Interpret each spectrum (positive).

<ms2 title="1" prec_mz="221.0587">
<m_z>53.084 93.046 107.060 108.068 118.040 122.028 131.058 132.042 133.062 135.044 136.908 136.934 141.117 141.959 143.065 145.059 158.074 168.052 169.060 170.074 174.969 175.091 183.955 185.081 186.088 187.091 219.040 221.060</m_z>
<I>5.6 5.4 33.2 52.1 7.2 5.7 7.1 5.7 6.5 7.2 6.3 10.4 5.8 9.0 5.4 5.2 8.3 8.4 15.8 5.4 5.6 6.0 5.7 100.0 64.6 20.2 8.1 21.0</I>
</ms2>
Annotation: C10H10ClN4+; most likely C10H9ClN4 as [M+H]+. No structure assigned. Estimated probability 0.76. RT = 0.5 min.
Ranked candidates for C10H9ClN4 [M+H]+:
- 4-N-(6-chloropyridazin-3-yl)benzene-1,4-diamine, Nc1ccc(Nc2ccc(Cl)nn2)cc1 (0.22)
- not listed (0.78)
Annotated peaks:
- m/z 107.060 C6H7N2+
- m/z 118.040 C6H4N3+
- m/z 185.081 C10H9N4+ (loss of HCl)
- m/z 221.060 precursor

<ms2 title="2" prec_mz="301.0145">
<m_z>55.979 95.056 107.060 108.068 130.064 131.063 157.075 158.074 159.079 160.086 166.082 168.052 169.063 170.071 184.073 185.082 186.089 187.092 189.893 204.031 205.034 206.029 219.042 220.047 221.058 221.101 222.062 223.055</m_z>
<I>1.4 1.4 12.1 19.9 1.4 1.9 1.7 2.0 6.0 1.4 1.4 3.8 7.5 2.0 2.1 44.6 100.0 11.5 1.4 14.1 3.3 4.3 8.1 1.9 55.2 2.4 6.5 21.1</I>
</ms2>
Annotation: Mass differences fit SO3 to 221.058. Tentative formulas, best first: C10H10ClN4O3S+ (score 0.13, explains 69%). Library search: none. RT = 0.6 min

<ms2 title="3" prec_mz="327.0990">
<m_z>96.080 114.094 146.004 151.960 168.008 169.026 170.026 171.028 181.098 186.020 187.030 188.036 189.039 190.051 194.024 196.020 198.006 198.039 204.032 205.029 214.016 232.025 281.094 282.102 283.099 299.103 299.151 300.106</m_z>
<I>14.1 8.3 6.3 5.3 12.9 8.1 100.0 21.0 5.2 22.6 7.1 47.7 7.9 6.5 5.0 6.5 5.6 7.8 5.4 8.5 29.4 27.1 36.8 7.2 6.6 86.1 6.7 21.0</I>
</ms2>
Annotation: Mass differences fit CO to 299.103, CH2O2 to 281.094. Tentative formulas, best first: C14H19N2O5S+ (score 0.37, explains 82%). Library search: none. RT = 0.9 min

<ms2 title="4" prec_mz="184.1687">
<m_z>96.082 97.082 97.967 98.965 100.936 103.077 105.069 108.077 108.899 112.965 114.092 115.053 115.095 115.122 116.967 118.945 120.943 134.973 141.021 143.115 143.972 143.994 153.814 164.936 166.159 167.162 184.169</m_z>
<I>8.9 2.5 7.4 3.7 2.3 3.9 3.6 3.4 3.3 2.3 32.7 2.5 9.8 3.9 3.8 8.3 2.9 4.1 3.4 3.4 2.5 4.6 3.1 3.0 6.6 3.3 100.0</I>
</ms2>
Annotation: C11H22NO+; most likely C11H21NO as [M+H]+. No structure assigned. RT = 3.8 min

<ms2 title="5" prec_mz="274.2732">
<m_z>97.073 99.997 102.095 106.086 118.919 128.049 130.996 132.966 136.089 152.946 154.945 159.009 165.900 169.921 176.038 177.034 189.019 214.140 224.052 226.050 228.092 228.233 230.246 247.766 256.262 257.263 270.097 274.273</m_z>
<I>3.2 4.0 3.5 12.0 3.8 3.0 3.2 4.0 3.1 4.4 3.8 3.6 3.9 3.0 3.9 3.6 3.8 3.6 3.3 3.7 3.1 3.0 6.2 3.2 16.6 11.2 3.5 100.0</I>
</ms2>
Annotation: Ion formula C16H36NO2+; adduct and structure open. RT = 4.1 min

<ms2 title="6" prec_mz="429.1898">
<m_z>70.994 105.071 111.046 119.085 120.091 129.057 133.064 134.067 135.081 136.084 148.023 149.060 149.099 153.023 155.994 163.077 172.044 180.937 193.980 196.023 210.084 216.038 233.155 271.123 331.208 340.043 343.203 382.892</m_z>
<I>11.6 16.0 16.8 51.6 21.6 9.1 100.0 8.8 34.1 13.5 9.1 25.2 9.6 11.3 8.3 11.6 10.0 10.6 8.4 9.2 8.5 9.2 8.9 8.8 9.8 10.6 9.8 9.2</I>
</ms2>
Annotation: Ion formula C24H29O7+; adduct and structure open. This scan alone may not settle the call. Estimated probability 0.92. RT = 4.2 min.
Annotated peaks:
- m/z 119.085 C9H11+
- m/z 133.064 C9H9O+
- m/z 135.081 C9H11O+
- m/z 149.060 C9H9O2+
- m/z 233.155 C15H21O2+

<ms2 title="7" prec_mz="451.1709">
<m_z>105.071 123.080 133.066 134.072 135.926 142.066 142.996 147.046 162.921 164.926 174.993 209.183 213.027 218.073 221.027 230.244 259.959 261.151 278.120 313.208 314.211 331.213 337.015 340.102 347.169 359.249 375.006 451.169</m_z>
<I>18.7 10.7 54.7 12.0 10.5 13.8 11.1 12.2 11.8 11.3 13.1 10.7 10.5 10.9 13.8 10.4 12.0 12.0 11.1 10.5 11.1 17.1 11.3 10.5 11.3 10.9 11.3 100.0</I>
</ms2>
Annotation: Tentative composition C24H28NaO7+. This ion alone may not settle the call. Much of the strong signal is not assigned to this ion. RT = 4.2 min

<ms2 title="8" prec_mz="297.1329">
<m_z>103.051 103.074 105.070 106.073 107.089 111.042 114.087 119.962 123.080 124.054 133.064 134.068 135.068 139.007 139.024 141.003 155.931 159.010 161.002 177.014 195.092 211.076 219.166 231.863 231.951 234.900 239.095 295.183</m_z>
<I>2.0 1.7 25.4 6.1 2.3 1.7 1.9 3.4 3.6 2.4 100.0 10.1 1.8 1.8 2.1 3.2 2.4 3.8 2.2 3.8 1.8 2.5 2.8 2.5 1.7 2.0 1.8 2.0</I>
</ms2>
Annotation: C15H21O6+; most likely C15H20O6 as [M+H]+. No structure assigned. This scan alone may not settle the call. Estimated probability 0.72. RT = 4.5 min.
Annotated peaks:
- m/z 105.070 C8H9+
- m/z 133.064 C9H9O+

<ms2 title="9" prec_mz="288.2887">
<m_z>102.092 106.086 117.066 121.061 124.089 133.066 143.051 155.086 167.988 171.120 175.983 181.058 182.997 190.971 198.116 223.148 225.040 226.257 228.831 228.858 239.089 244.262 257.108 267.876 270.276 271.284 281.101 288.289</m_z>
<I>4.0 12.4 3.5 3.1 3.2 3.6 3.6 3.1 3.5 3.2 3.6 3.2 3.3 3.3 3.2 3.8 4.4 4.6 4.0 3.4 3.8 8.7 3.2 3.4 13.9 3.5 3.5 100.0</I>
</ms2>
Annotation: Ion formula C17H38NO2+; adduct and structure open. RT = 4.6 min

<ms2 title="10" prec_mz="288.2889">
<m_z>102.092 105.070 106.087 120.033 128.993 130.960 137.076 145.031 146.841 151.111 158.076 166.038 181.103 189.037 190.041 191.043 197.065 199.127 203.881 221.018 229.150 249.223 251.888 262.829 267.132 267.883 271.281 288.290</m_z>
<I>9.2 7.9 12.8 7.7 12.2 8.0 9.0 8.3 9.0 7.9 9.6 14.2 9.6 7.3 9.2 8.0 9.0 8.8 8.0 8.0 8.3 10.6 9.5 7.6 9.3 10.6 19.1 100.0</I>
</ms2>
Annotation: Tentative composition C17H38NO2+. RT = 4.6 min

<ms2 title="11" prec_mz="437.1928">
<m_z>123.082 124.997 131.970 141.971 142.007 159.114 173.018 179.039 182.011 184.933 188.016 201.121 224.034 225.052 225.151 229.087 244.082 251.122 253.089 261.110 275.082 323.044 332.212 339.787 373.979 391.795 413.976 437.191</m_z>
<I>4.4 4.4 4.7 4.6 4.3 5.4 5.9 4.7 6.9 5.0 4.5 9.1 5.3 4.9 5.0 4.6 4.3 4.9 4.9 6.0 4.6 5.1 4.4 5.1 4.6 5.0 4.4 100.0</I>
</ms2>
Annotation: Tentative composition C24H30NaO6+. This scan alone may not settle the call. RT = 4.6 min

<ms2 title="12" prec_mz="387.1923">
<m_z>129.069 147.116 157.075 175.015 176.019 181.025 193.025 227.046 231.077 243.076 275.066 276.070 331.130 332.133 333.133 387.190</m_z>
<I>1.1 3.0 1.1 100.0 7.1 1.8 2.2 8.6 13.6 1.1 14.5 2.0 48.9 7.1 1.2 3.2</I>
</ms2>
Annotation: Tentative composition C19H32O6P+. Estimated probability 0.66. RT = 4.8 min.
Ranked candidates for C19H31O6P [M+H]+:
- CC(C)(C)c1ccc(OP2(=O)OCC(CO)(CO)CO2)c(C(C)(C)C)c1 (in silico) (0.18)
- not listed (0.82)
Annotated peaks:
- m/z 175.015 C6H8O4P+
- m/z 227.046 C10H12O4P+
- m/z 231.077 C10H16O4P+
- m/z 275.066 C11H16O6P+
- m/z 331.130 C15H24O6P+ (loss of C4H8)
- m/z 387.190 precursor

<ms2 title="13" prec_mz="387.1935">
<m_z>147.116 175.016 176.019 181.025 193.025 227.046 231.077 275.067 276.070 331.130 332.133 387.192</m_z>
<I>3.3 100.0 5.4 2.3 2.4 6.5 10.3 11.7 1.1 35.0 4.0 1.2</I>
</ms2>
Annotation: Tentative composition C19H32O6P+. Estimated probability 0.66. RT = 4.8 min.
Ranked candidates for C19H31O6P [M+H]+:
- CC(C)(C)c1ccc(OP2(=O)OCC(CO)(CO)CO2)c(C(C)(C)C)c1 (in silico) (0.18)
- not listed (0.82)
Annotated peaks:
- m/z 175.016 C6H8O4P+
- m/z 227.046 C10H12O4P+
- m/z 231.077 C10H16O4P+
- m/z 275.067 C11H16O6P+
- m/z 331.130 C15H24O6P+ (loss of C4H8)
- m/z 387.192 precursor

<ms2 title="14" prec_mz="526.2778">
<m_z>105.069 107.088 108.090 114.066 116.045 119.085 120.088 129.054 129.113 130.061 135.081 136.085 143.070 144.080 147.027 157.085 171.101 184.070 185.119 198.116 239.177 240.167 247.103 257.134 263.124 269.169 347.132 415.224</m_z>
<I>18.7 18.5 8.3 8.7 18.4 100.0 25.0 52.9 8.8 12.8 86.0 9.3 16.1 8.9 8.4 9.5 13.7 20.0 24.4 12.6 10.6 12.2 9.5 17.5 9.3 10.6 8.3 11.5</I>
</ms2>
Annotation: By mass alone: 135.081 C9H11O+, 119.085 C9H11+. No formula scored well. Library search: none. RT = 4.9 min

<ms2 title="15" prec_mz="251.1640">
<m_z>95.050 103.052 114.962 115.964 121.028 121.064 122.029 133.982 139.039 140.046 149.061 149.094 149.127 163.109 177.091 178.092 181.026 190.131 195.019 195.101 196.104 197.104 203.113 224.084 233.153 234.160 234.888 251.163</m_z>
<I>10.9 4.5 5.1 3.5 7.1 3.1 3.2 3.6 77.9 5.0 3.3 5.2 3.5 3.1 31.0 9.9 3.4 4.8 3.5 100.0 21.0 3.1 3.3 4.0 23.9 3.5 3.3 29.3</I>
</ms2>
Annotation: Likely 3,5-Di-Tert-Butyl-4-Hydroxybenzoic Acid, CC(C)(C)c1cc(C(=O)O)cc(C(C)(C)C)c1O (C15H22O3, [M+H]+). Likely class: Benzene and substituted derivatives. Estimated probability 0.70. RT = 5.1 min.
Ranked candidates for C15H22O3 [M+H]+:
- 3,5-Di-Tert-Butyl-4-Hydroxybenzoic Acid, CC(C)(C)c1cc(C(=O)O)cc(C(C)(C)C)c1O (0.70)
- not listed (0.30)
Annotated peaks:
- m/z 95.050 C6H7O+
- m/z 121.028 C7H5O2+
- m/z 139.039 C7H7O3+
- m/z 177.091 C11H13O2+ (loss of C4H10O)
- m/z 195.101 C11H15O3+ (loss of C4H8)
- m/z 233.153 C15H21O2+ (loss of H2O)
- m/z 251.163 precursor

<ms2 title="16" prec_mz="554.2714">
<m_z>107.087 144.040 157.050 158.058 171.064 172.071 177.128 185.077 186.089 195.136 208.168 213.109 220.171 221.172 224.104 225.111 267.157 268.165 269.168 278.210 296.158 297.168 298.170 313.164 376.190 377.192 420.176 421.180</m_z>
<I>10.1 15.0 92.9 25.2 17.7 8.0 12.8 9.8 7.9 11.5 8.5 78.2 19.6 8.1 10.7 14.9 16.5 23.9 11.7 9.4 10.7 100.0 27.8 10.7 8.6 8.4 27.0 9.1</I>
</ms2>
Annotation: By mass alone: 107.087 C8H11+. No formula scored well. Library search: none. RT = 5.2 min

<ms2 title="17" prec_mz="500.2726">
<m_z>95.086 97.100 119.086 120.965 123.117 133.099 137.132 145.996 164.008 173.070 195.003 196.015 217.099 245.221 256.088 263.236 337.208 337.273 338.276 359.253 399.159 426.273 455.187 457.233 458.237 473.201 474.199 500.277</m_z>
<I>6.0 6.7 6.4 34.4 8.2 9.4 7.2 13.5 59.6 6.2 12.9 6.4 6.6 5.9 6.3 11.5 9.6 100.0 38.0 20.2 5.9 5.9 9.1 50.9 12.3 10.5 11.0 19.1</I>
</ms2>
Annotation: Likely the lipid LPE 18:2 (C23H44NO7P, [M+Na]+). Estimated probability 0.87. RT = 5.5 min.
Annotated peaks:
- m/z 95.086 C7H11+
- m/z 97.100 C7H13+
- m/z 119.086 C9H11+
- m/z 123.117 C9H15+
- m/z 137.132 C10H17+
- m/z 145.996 C2H6NNaO3P+
- m/z 164.008 C2H8NNaO4P+
- m/z 195.003 C3H9NaO6P+
- m/z 359.253 C21H36NaO3+
- m/z 426.273 C21H42NNaO4P+ (loss of C2H2O3)
- m/z 457.233 C21H39NaO7P+ (loss of C2H5N)
- m/z 500.277 precursor

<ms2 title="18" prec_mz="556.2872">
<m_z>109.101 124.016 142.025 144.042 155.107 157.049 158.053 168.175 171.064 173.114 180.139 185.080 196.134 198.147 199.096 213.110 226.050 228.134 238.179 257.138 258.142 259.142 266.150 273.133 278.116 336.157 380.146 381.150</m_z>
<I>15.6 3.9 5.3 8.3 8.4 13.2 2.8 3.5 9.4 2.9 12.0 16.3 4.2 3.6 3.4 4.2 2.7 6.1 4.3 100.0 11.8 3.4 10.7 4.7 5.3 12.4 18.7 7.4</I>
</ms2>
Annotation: By mass alone: 109.101 C8H13+. Tentative formulas, best first: C29H43NNaO8+ (score 0.12, explains 100%). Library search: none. RT = 5.7 min

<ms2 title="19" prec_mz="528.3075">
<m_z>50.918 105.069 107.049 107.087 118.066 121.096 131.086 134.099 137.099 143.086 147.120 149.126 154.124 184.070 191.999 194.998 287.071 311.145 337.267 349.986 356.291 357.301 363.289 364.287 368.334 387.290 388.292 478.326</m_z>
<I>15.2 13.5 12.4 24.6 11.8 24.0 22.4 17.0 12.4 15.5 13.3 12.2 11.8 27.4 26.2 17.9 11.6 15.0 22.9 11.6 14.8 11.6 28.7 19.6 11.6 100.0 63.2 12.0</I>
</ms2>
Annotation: Tentative composition C27H47NO7P+. RT = 5.8 min

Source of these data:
Species: Homo sapiens
Instrument: maXis
Study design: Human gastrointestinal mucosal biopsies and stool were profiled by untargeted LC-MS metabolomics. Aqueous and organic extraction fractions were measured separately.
Method: organic extract, maXis
Material: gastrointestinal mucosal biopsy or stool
Project: Human dataset
